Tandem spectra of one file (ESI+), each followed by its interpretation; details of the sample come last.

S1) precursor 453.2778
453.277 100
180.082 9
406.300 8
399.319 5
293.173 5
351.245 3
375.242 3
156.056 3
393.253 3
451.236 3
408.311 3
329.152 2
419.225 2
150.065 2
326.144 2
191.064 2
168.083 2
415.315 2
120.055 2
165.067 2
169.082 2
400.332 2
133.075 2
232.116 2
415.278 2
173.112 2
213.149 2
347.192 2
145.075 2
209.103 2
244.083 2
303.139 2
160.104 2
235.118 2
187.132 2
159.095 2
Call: Fragments with one fitting formula: 150.065 C7H8N3O+, 145.075 C9H9N2+. No confident formula. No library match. Retention time: 4.2 min.

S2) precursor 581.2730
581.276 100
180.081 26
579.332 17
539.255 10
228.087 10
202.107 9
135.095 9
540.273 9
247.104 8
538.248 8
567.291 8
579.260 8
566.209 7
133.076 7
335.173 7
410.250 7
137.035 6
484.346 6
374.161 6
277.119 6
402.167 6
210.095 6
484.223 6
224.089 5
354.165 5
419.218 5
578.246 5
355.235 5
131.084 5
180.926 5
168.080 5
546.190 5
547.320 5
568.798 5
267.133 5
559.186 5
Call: Losses from the precursor: C6H10O5 to 419.218. Fragments with one fitting formula: 133.076 C8H9N2+. No confident formula. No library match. Retention time: 4.2 min.

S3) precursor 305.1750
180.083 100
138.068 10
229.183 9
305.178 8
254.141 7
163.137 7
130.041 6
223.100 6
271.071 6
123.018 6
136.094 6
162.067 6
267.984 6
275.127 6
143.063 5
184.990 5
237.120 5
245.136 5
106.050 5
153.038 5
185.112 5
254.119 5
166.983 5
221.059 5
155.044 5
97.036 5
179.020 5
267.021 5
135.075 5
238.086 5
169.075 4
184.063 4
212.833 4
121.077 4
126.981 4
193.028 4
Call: No confident formula. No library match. Retention time: 4.3 min.

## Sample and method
Organism or sample type: Homo sapiens
MS platform: maXis
Treatment: storage in 95% ethanol
Material: feces on swab
Data set: 20200205 FecalKit LCMS Evaluation
MassIVE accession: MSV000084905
